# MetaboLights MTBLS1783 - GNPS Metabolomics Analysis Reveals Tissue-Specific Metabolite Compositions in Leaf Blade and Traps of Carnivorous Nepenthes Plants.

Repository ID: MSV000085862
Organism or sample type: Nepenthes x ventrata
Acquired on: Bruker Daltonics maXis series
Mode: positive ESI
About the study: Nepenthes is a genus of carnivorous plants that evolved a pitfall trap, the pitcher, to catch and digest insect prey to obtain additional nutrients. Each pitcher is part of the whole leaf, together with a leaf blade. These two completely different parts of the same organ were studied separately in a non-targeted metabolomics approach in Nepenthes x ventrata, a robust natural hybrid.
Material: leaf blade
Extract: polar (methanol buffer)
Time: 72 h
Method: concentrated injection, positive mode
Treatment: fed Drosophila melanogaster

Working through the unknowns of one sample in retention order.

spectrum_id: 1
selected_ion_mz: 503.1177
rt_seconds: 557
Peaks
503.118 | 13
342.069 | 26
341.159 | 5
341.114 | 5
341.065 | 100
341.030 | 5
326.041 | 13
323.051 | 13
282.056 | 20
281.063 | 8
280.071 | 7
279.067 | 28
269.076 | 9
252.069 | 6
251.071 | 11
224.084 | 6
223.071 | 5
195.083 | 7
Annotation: Ion formula probably C24H23O12+. A better scan would help confirm this. (p = 0.74).
Chance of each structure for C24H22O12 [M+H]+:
  O=C(O)C1=CC2=C(OC3OC(CO)C(O)C(O)C3O)C(c3ccc(O)cc3)Oc3cc(O)cc(c32)O1: 10%
  Cc1cc2c(OC3OC(CO)C(O)C(O)C3O)c(-c3cc(O)c(O)c(O)c3)oc3cc(=O)cc(o1)c32: 9%
  not listed: 81%
Fragment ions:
  326.041: C17H10O7+•
  341.030: C17H9O8+ (C7H14O4 lost)
  341.065: C18H13O7+ (C6H10O5 lost)
  503.118: precursor

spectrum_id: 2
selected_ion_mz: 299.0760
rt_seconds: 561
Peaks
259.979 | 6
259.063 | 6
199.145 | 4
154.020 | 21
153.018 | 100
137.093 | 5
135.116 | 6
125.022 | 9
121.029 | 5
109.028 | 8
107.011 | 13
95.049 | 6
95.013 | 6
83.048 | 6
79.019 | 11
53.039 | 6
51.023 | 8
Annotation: C13H15O8+; most likely C13H14O8 as [M+H]+. No structure assigned. A better scan would help confirm this. (p = 0.74).
Fragment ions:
  51.023: C4H3+
  53.039: C4H5+
  79.019: C5H3O+
  95.013: C5H3O2+
  95.049: C6H7O+
  109.028: C6H5O2+ (C7H10O6 lost)
  121.029: C7H5O2+ (C6H10O6 lost)
  153.018: C7H5O4+ (C6H10O4 lost)

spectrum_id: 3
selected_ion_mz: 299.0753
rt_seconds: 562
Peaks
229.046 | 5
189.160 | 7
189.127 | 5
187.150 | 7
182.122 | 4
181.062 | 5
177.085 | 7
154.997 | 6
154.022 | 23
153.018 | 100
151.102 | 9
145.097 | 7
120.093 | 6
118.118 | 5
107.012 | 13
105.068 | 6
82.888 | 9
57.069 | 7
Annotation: C13H15O8+; most likely C13H14O8 as [M+H]+. No structure assigned. A better scan would help confirm this. (p = 0.74).
Fragment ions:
  153.018: C7H5O4+ (C6H10O4 lost)

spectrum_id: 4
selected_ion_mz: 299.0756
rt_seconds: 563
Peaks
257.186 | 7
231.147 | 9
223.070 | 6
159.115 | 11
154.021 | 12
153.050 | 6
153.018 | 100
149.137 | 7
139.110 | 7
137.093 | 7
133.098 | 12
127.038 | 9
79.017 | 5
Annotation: C13H15O8+; most likely C13H14O8 as [M+H]+. No structure assigned. A better scan would help confirm this. (p = 0.74).
Fragment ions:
  127.038: C6H7O3+ (C7H8O5 lost)
  153.018: C7H5O4+ (C6H10O4 lost)

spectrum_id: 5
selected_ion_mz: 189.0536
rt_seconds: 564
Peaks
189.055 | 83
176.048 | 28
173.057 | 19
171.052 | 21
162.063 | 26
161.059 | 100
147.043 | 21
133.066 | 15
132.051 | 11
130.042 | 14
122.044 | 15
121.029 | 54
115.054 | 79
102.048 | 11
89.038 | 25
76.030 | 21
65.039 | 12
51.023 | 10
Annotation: [M+H]+ of C11H8O3; best candidate, uncertain: Plumbagin, CC1=CC(=O)c2c(O)cccc2C1=O. A better scan would help confirm this. (p = 0.55).
Chance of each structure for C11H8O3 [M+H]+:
  Plumbagin, CC1=CC(=O)c2c(O)cccc2C1=O: 55%
  Isoplumbagin, CC1=CC(=O)c2cccc(O)c2C1=O: 6%
  not listed: 39%
Fragment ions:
  51.023: C4H3+ (C7H6O3 lost)
  65.039: C5H5+ (C6H4O3 lost)
  76.030: C6H4+•
  89.038: C7H5+ (C4H4O3 lost)
  115.054: C9H7+ (C2H2O3 lost)
  121.029: C7H5O2+ (C4H4O lost)
  130.042: C9H6O+•
  147.043: C9H7O2+ (C2H2O lost)
  161.059: C10H9O2+ (CO lost)
  189.055: precursor

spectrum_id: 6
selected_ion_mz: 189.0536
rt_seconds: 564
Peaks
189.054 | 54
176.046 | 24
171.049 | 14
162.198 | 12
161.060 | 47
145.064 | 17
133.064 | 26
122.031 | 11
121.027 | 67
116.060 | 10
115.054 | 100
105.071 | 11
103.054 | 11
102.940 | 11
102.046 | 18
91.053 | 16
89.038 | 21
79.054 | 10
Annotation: [M+H]+ of C11H8O3; best candidate, uncertain: Plumbagin, CC1=CC(=O)c2c(O)cccc2C1=O. A better scan would help confirm this. (p = 0.55).
Chance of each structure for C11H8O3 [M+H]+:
  Plumbagin, CC1=CC(=O)c2c(O)cccc2C1=O: 55%
  Isoplumbagin, CC1=CC(=O)c2cccc(O)c2C1=O: 6%
  not listed: 39%
Fragment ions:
  89.038: C7H5+ (C4H4O3 lost)
  102.046: C8H6+•
  103.054: C8H7+ (C3H2O3 lost)
  115.054: C9H7+ (C2H2O3 lost)
  121.027: C7H5O2+ (C4H4O lost)
  133.064: C9H9O+ (C2O2 lost)
  145.064: C10H9O+ (CO2 lost)
  176.046: C10H8O3+•
  189.054: precursor

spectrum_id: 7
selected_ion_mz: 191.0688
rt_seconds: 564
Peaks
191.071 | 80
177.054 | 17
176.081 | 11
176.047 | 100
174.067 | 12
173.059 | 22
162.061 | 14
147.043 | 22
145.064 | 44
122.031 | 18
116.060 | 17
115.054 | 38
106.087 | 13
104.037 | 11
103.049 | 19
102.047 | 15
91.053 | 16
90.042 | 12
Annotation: C11H11O3+; most likely C11H10O3 as [M+H]+. No structure assigned. A better scan would help confirm this. (p = 0.76).
Fragment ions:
  102.047: C8H6+•
  115.054: C9H7+ (C2H4O3 lost)
  145.064: C10H9O+ (CH2O2 lost)
  147.043: C9H7O2+ (C2H4O lost)
  173.059: C11H9O2+ (H2O lost)
  174.067: C11H10O2+•
  176.047: C10H8O3+•
  177.054: C10H9O3+ (CH2 lost)
  191.071: precursor

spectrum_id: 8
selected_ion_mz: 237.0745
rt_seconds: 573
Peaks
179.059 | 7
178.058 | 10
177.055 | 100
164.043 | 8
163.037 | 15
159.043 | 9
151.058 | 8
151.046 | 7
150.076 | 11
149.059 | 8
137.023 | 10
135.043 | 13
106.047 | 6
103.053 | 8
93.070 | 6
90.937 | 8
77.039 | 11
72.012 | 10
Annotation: C12H13O5+; most likely C12H12O5 as [M+H]+. No structure assigned. A better scan would help confirm this. (p = 0.90).
Fragment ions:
  77.039: C6H5+ (C6H8O5 lost)
  93.070: C7H9+ (C5H4O5 lost)
  137.023: C7H5O3+ (C5H8O2 lost)
  149.059: C9H9O2+ (C3H4O3 lost)
  159.043: C10H7O2+ (C2H6O3 lost)
  177.055: C10H9O3+ (C2H4O2 lost)

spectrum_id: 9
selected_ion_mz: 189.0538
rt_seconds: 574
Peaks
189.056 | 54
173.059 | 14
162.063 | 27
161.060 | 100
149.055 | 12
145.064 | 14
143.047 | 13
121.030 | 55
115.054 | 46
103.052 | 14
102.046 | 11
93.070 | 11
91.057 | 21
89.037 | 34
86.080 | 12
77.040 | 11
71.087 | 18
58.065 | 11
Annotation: Neutral losses: CO to 161.060, CO2 to 145.064, C2H2O3 to 115.054. By mass alone: 115.054 C9H7+, 93.070 C7H9+, 58.065 C3H8N+. Formula: undetermined. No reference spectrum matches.

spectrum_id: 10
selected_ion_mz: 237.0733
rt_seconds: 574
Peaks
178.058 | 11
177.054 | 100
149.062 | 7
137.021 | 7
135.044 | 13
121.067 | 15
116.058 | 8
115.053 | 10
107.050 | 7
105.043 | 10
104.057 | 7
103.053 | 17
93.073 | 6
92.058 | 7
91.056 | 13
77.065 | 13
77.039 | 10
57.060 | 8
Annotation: Neutral losses: C2H4O2 to 177.054. By mass alone: 115.053 C9H7+, 77.039 C6H5+. Formula: undetermined. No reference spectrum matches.

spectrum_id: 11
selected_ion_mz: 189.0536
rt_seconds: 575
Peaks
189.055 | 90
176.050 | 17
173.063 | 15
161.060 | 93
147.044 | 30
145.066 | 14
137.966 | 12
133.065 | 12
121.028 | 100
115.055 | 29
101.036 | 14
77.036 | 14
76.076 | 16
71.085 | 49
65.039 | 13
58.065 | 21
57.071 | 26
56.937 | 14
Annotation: Composition C11H9O3+; not identified further.

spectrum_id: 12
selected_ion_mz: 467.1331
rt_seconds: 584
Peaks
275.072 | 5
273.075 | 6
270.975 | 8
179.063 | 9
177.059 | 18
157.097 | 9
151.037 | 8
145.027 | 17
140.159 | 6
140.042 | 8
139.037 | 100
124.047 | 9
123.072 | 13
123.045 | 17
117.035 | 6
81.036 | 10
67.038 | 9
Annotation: Ion formula probably C25H23O9+. A better scan would help confirm this. Much of the strong signal is not assigned to this ion.

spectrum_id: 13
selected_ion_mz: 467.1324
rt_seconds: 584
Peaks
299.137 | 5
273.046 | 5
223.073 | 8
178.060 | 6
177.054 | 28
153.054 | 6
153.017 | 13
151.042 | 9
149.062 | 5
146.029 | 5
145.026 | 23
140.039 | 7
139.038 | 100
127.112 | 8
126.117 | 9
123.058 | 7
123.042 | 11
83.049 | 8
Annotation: Ion formula probably C25H23O9+. A better scan would help confirm this.

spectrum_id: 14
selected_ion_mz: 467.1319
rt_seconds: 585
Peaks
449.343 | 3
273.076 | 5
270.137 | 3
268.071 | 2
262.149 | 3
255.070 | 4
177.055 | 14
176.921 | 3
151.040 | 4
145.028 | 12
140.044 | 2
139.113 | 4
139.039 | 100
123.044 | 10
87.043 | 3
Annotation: Ion formula probably C25H23O9+. A better scan would help confirm this. (p = 0.79).
Fragment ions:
  123.044: C7H7O2+
  139.039: C7H7O3+
  145.028: C9H5O2+

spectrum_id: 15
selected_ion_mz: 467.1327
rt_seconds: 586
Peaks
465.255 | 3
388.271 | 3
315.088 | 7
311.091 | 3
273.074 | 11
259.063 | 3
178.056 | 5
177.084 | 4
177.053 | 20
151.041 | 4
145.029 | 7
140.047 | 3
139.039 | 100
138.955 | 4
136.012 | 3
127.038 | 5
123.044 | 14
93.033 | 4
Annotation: [M+H]+ of C25H22O9, probably COc1cc(C=CC(=O)OC2Cc3c(O)cc(O)cc3OC2c2ccc(O)c(O)c2)ccc1O. (p = 0.73).
Chance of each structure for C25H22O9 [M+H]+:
  COc1cc(C=CC(=O)OC2Cc3c(O)cc(O)cc3OC2c2ccc(O)c(O)c2)ccc1O: 73%
  not listed: 27%
Fragment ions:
  93.033: C6H5O+
  123.044: C7H7O2+ from *c1ccc(O)c(OC)c1
  127.038: C6H7O3+
  139.039: C7H7O3+
  177.053: C10H9O3+ feruloyl acylium

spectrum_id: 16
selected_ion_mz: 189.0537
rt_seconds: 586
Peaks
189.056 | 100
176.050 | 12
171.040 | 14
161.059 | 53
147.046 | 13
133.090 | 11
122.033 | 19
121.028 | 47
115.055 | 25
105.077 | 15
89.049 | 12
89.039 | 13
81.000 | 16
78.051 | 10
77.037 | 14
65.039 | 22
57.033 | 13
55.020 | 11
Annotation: Neutral losses: CO to 161.059. By mass alone: 89.039 C7H5+, 65.039 C5H5+, 57.033 C3H5O+. Formula: undetermined. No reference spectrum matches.

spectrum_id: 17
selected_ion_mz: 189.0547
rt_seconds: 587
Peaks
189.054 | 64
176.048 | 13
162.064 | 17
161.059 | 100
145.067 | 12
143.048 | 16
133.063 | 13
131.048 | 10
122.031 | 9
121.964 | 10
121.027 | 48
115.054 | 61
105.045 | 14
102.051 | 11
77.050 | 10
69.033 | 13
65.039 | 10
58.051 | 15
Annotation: Composition C11H9O3+; not identified further. A better scan would help confirm this. (p = 0.98).
Chance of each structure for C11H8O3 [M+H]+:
  Plumbagin, CC1=CC(=O)c2c(O)cccc2C1=O: 23%
  6-hydroxy-2-methyl-1,4-naphthoquinone, CC1=CC(=O)c2cc(O)ccc2C1=O: 6%
  Not named, CC1=C(O)C(=O)c2ccccc2C1=O: 5%
  Isoplumbagin, CC1=CC(=O)c2cccc(O)c2C1=O: 4%
  not listed: 62%
Fragment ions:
  65.039: C5H5+ (C6H4O3 lost)
  69.033: C4H5O+ (C7H4O2 lost)
  115.054: C9H7+ (C2H2O3 lost)
  121.027: C7H5O2+ (C4H4O lost)
  131.048: C9H7O+ (C2H2O2 lost)
  143.048: C10H7O+ (CH2O2 lost)
  161.059: C10H9O2+ (CO lost)
  189.054: precursor

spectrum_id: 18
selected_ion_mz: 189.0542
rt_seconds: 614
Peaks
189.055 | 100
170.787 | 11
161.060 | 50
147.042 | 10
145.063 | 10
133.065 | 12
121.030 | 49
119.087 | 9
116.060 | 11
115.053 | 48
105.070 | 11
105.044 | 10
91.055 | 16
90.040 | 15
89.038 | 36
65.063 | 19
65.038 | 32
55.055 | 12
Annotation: C11H9O3+; most likely C11H8O3 as [M+H]+. No structure assigned. A better scan would help confirm this. (p = 0.73).
Chance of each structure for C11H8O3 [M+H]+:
  Plumbagin, CC1=CC(=O)c2c(O)cccc2C1=O: 23%
  Isoplumbagin, CC1=CC(=O)c2cccc(O)c2C1=O: 8%
  6-hydroxy-2-methyl-1,4-naphthoquinone, CC1=CC(=O)c2cc(O)ccc2C1=O: 7%
  not listed: 62%
Fragment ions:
  65.038: C5H5+ (C6H4O3 lost)
  89.038: C7H5+ (C4H4O3 lost)
  91.055: C7H7+ (C4H2O3 lost)
  105.070: C8H9+ (C3O3 lost)
  115.053: C9H7+ (C2H2O3 lost)
  133.065: C9H9O+ (C2O2 lost)
  161.060: C10H9O2+ (CO lost)
  189.055: precursor

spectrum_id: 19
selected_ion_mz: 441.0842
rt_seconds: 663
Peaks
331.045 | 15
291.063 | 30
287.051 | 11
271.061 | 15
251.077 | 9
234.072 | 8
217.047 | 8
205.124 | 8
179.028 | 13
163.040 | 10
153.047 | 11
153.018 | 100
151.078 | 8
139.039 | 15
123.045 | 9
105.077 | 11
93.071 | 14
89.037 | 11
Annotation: Ion formula probably C18H14ClF4N6O+. A better scan would help confirm this.

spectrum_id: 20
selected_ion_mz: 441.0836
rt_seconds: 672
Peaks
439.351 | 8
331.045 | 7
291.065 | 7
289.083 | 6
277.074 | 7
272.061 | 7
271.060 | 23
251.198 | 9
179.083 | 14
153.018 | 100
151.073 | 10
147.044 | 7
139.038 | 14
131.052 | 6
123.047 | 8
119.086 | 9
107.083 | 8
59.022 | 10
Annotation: Ion formula probably C18H14ClF4N6O+. A better scan would help confirm this. Much of the strong signal is not assigned to this ion.

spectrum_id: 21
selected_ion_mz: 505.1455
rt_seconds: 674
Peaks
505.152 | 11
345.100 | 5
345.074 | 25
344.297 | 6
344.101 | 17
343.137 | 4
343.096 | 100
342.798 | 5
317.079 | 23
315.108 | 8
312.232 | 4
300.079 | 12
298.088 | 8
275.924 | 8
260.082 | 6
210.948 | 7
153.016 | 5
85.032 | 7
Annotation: Likely metal adduct ion. (p = 0.50)

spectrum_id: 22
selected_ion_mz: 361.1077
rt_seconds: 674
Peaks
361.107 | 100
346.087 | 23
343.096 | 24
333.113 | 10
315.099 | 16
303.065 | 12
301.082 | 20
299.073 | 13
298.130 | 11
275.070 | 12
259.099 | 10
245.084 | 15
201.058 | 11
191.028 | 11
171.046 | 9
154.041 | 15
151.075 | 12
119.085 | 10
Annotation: Neutral losses: CO to 333.113. By mass alone: 119.085 C9H11+. Formula: undetermined. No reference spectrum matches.

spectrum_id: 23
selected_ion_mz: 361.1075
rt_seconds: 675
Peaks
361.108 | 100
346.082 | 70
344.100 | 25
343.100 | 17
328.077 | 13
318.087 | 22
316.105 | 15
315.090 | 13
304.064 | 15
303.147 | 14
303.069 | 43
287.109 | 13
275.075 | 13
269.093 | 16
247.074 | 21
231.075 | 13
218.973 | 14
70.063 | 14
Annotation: Neutral losses: C2H2O3 to 287.109. Formula: undetermined. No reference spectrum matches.

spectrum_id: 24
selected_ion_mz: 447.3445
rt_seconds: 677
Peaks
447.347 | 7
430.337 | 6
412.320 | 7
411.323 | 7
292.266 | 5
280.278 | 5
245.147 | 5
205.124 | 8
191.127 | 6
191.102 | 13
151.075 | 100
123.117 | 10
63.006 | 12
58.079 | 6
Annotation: Ion formula probably C28H47O4+. (p = 0.79).
Chance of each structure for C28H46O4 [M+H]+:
  13'-Carboxy-gamma-tocopherol, Cc1c(O)cc2c(c1C)OC(C)(CCCC(C)CCCC(C)CCCC(C)C(=O)O)CC2: 25%
  4-(3,4-dimethoxyphenyl)but-3-enyl hexadecanoate, CCCCCCCCCCCCCCCC(=O)OCCC=Cc1ccc(OC)c(OC)c1: 4%
  COc1cc(C)c2c(c1)CCC(C)(CCCC(C)CCCC(C)CCCC(C)C(=O)O)O2: 4%
  not listed: 67%
Fragment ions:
  123.117: C9H15+
  151.075: C9H11O2+
  191.127: C9H19O4+
  447.347: precursor

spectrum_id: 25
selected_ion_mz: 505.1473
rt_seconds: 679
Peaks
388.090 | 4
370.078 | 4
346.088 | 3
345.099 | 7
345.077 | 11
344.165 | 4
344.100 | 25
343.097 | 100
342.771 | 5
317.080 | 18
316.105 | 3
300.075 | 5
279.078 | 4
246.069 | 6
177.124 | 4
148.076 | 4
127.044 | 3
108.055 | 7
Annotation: Neutral losses: C6H10O5 to 343.097. By mass alone: 108.055 C5H6N3+. Formula: undetermined. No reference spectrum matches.
